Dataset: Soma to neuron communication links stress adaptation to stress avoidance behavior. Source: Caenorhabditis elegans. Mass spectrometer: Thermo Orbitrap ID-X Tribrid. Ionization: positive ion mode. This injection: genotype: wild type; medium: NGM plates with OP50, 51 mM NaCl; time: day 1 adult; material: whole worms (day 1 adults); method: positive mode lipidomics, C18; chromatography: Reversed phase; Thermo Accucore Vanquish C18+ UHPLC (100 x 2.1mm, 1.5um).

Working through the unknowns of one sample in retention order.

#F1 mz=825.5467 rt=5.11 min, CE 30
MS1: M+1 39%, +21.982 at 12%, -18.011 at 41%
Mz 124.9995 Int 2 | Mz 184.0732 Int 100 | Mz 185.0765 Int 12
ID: Composition C45H79NO10P+; not identified further. What was isolated is the M+1 isotope of that ion. (p = 0.98)

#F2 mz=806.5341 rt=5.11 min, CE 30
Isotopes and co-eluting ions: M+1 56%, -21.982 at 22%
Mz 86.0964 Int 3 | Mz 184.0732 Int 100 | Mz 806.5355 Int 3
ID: Ion formula probably C45H77NO9P+. (p = 0.64).
Peaks:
- 184.0732 C5H15NO4P+
- 806.5355 C45H77NO9P+ precursor

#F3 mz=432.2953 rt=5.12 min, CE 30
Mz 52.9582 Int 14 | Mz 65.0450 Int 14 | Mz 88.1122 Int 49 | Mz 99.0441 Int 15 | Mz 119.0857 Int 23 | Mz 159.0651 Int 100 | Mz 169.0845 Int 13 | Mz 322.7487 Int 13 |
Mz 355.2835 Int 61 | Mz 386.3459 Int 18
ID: Formula candidates: C22H42NO7+ (score 0.83, explains 64%). If C22H42NO7+: fragment formulas: 355.2835 C21H39O4+, 169.0845 C9H13O3+, 159.0651 C7H11O4+, 119.0857 C9H11+, 99.0441 C5H7O2+. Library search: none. The spectrum may be mixed.

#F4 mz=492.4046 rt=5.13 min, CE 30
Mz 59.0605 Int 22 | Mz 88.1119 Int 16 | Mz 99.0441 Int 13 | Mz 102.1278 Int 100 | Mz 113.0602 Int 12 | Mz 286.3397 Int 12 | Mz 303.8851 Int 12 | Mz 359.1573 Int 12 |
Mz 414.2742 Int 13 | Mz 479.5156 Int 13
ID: Ion formula probably C30H54NO4+. This scan alone may not settle the call. (p = 0.83) The spectrum may be mixed.
Peaks:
- 88.1119 C5H14N+
- 99.0441 C5H7O2+
- 102.1278 C6H16N+
- 113.0602 C6H9O2+

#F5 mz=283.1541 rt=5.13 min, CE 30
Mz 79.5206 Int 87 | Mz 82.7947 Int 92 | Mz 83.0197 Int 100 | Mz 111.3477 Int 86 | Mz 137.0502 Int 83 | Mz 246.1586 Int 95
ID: Ion formula probably C15H23O5+. This scan alone may not settle the call. Much of the strong signal is not assigned to this ion. The spectrum may be mixed.

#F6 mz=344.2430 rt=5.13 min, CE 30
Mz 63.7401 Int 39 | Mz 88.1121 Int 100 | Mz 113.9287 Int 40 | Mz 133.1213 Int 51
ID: Composition C18H34NO5+; not identified further. (p = 0.94) The spectrum may be mixed.
Peaks:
- 88.1121 C5H14N+
- 133.1213 C7H17O2+

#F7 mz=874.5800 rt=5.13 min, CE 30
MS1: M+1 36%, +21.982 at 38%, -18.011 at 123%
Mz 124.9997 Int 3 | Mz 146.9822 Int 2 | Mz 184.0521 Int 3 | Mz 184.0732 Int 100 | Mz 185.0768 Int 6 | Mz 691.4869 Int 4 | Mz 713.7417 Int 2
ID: Tentatively CCCCCCCCC=CCCCCCCCC(=O)OCC(COP(=O)([O-])OCC[N+](C)(C)C)OC(=O)CCCCC(=O)CC1C(O)CC(O)C1C=CC(O)CCCCC or a related isomer (C46H84NO12P, [M+H]+). (p = 0.51).
Peaks:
- 184.0732 C5H15NO4P+

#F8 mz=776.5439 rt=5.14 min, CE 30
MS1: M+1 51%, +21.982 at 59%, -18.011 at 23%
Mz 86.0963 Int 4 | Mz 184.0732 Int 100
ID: Tentatively the lipid PS 35:1 (C41H78NO10P, [M+H]+). (p = 0.68).
Peaks:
- 184.0732 C5H15NO4P+

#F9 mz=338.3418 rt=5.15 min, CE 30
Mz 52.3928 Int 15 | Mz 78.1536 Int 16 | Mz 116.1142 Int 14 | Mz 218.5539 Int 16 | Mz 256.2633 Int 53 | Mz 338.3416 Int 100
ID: Composition C22H44NO+; not identified further. This scan alone may not settle the call. The spectrum may be mixed.

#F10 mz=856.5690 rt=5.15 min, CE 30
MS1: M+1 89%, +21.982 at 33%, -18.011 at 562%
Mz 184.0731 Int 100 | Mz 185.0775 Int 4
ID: Ion formula probably C46H83NO11P+. This scan alone may not settle the call. (p = 0.70).
Peaks:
- 184.0731 C5H15NO4P+

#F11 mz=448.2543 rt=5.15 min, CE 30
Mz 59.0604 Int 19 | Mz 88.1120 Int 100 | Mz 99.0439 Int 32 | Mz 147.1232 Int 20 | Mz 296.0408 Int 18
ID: Small ions: 147.1232 C5H15N4O+, 99.0439 C5H7O2+, 88.1120 C5H14N+, 59.0604 C2H7N2+. No formula scored well. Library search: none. The spectrum may be mixed.

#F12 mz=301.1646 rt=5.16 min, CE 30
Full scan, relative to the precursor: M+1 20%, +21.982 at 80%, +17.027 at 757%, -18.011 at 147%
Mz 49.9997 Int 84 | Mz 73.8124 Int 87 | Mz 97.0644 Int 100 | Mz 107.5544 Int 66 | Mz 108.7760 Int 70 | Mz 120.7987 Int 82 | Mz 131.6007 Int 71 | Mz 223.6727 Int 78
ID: Ion formula probably C15H25O6+. This ion alone may not settle the call. Much of the strong signal is not assigned to this ion.

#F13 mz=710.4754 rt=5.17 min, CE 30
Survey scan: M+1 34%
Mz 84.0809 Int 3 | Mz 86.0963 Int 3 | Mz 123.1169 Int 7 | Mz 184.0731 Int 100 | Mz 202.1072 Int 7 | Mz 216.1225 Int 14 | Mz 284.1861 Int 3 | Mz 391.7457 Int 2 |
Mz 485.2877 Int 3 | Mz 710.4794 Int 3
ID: Ion formula probably C39H69NO8P+. (p = 0.76).
Peaks:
- 123.1169 C9H15+
- 184.0731 C5H15NO4P+
- 202.1072 C9H16NO4+
- 216.1225 C10H18NO4+
- 710.4794 C39H69NO8P+ precursor

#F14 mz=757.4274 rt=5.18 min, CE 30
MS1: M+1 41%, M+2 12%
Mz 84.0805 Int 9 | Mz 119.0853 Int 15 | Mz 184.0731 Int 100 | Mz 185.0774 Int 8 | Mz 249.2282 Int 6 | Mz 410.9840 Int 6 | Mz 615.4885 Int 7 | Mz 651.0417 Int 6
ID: Small ions: 119.0853 C9H11+, 84.0805 C5H10N+. No formula scored well. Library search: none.

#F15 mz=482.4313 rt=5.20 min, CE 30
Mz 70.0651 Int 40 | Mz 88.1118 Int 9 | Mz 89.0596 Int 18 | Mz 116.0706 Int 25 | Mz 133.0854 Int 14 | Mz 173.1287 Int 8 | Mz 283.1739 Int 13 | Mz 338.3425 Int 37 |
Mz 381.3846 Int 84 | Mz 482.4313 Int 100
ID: Small ions: 133.0854 C6H13O3+, 116.0706 C5H10NO2+, 89.0596 C4H9O2+, 88.1118 C5H14N+, 70.0651 C4H8N+. Commonly read as 133.0854 (polyethylene glycol unit), 89.0596 (polyethylene glycol unit), 70.0651 (proline immonium), though other structures fit. No formula scored well. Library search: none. The spectrum may be mixed.

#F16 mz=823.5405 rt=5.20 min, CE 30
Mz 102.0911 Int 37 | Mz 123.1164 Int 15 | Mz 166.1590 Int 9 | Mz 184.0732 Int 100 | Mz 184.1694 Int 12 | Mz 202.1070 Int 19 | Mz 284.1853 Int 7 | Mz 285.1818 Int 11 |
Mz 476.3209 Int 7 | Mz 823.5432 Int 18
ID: Small ions: 166.1590 C11H20N+, 123.1164 C9H15+, 102.0911 C5H12NO+. No formula scored well. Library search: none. The spectrum may be mixed.

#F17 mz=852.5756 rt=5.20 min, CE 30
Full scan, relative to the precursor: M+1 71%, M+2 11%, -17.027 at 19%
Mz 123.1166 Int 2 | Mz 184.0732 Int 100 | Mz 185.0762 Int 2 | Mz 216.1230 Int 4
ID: Tentatively PC(DiMe(11,3)/MonoMe(11,3)), CCCc1cc(C)c(CCCCCCCCCCC(=O)OC(COC(=O)CCCCCCCCCCc2oc(CCC)c(C)c2C)COP(=O)(O)OCC[N+](C)(C)C)o1 or a related isomer (C47H83NO10P, [M]+). (p = 0.53).
Peaks:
- 184.0732 C5H15NO4P+

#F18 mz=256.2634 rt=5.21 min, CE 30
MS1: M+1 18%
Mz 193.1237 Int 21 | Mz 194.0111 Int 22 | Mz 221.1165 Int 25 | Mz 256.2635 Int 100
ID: Ion formula probably C16H34NO+.

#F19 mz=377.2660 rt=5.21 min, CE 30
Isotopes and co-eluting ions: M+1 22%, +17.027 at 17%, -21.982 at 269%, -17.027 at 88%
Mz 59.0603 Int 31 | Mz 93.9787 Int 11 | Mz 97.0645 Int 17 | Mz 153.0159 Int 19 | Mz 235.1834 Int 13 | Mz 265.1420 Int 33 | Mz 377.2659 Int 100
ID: Composition C21H38NaO4+; not identified further. This ion alone may not settle the call.

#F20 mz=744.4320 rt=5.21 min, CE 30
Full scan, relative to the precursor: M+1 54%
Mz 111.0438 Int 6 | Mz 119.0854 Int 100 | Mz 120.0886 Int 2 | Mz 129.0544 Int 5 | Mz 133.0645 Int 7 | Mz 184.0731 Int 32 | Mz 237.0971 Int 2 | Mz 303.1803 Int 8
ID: Small ions: 119.0854 C9H11+, 111.0438 C6H7O2+. No formula scored well. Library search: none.

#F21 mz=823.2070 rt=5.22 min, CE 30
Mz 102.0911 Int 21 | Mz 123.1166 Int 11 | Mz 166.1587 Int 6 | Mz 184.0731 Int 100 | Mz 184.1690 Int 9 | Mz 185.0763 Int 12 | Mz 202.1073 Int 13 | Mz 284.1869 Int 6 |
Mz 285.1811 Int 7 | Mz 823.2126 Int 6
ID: Small ions: 166.1587 C11H20N+, 123.1166 C9H15+, 102.0911 C5H12NO+. No formula scored well. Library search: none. The spectrum may be mixed.

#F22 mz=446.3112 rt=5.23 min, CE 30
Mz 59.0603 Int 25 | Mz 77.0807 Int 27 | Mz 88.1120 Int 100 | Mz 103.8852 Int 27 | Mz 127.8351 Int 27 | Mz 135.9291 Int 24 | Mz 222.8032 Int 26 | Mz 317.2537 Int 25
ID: Small ions: 88.1120 C5H14N+, 59.0603 C2H7N2+. No formula scored well. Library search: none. The spectrum may be mixed.

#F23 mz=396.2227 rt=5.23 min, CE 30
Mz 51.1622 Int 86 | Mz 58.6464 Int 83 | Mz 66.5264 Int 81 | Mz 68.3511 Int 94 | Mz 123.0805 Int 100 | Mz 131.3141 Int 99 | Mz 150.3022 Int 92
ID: Ion formula probably C17H34NO9+. This ion alone may not settle the call. Much of the strong signal is not assigned to this ion. The spectrum may be mixed.

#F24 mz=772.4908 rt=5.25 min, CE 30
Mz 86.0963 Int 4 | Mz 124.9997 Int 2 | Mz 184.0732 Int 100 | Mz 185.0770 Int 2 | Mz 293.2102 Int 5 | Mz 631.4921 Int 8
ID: Tentatively the lipid PC 36:9 (C44H70NO8P, [M+H]+). (p = 0.61) The spectrum may be mixed.
Peaks:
- 86.0963 C5H12N+
- 184.0732 C5H15NO4P+
- 293.2102 C18H29O3+

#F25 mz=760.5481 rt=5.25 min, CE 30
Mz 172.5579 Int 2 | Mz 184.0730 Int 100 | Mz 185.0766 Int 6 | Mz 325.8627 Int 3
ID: Ion formula probably C41H79NO9P+. The spectrum may be mixed.
Peaks:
- 184.0730 C5H15NO4P+

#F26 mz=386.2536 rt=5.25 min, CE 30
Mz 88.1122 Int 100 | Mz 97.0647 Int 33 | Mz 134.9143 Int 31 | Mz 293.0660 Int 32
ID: Ion formula probably C20H36NO6+. (p = 0.61) The spectrum may be mixed.
Peaks:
- 88.1122 C5H14N+
- 97.0647 C6H9O+

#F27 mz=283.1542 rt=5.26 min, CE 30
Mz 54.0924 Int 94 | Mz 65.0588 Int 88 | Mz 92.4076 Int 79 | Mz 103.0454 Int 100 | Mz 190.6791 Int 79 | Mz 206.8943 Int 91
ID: Ion formula probably C15H23O5+. This scan alone may not settle the call. Much of the strong signal is not assigned to this ion. The spectrum may be mixed.

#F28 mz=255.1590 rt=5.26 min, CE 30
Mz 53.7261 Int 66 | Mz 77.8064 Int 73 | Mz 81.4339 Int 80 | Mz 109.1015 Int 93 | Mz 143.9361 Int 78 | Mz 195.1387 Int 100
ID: Ion formula probably C14H23O4+. This scan alone may not settle the call. Much of the strong signal is not assigned to this ion. The spectrum may be mixed.

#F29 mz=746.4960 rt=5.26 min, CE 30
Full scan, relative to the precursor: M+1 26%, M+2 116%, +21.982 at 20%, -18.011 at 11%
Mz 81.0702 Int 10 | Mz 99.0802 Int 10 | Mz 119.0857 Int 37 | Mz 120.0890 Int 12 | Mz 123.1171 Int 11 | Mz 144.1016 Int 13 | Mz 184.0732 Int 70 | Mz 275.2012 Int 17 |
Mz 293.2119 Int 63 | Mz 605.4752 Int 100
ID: Ion formula probably C39H73NO10P+. (p = 0.80).
Peaks:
- 81.0702 C6H9+
- 99.0802 C6H11O+
- 119.0857 C9H11+
- 123.1171 C9H15+
- 144.1016 C7H14NO2+
- 184.0732 C5H15NO4P+
- 605.4752 C37H65O6+

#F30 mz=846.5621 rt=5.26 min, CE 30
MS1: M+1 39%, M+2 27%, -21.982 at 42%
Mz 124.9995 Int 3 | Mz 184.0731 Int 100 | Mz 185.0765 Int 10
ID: Probably PC 40:8;O, C48H80NO9P, as [M+H]+. (p = 0.82).
Peaks:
- 184.0731 C5H15NO4P+

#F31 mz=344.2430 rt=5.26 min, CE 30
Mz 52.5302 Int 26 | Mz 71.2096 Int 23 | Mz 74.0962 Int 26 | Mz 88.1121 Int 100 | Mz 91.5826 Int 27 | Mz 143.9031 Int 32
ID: Ion formula probably C18H34NO5+. (p = 0.68) The spectrum may be mixed.
Peaks:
- 74.0962 C4H12N+
- 88.1121 C5H14N+

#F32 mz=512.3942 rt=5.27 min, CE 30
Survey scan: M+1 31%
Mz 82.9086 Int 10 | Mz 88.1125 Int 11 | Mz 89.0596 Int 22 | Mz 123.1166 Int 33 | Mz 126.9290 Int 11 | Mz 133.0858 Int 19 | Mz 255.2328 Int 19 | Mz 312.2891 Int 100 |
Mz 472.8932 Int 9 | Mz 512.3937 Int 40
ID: C29H54NO6+; most likely C29H53NO6 as [M+H]+. No structure assigned. This scan alone may not settle the call. (p = 0.71).
Ranked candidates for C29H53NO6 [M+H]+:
- 0.13 CCCCCCCCCCCCCC(=O)OCCN1C(C)(C)CC(OC(=O)CCC(=O)O)CC1(C)C (in silico)
- 0.87 other
Peaks:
- 88.1125 C5H14N+
- 123.1166 C9H15+
- 312.2891 C19H38NO2+
- 512.3937 C29H54NO6+ precursor

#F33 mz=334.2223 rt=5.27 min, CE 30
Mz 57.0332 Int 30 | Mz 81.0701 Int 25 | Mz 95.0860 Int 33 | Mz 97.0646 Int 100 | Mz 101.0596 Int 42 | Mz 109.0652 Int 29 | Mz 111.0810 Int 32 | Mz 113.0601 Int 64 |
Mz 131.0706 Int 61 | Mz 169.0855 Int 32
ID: C16H32NO6+; most likely C16H28O6 as [M+NH4]+. No structure assigned. (p = 0.73) The spectrum may be mixed.
Peaks:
- 57.0332 C3H5O+
- 81.0701 C6H9+
- 95.0860 C7H11+
- 97.0646 C6H9O+
- 101.0596 C5H9O2+
- 109.0652 C7H9O+
- 111.0810 C7H11O+
- 113.0601 C6H9O2+
- 131.0706 C6H11O3+
- 169.0855 C9H13O3+

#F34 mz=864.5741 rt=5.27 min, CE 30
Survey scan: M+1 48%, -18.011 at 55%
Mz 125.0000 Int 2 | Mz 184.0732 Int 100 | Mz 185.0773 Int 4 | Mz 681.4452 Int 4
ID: Tentatively CCCCCC=CCC(O)C=CC=CCC=CCCCC(=O)OC(COC(=O)CCCCCCCCCCc1oc(CCC)c(C)c1C)COP(=O)([O-])OCC[N+](C)(C)C or a related isomer (C48H82NO10P, [M+H]+). (p = 0.51).
Peaks:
- 184.0732 C5H15NO4P+
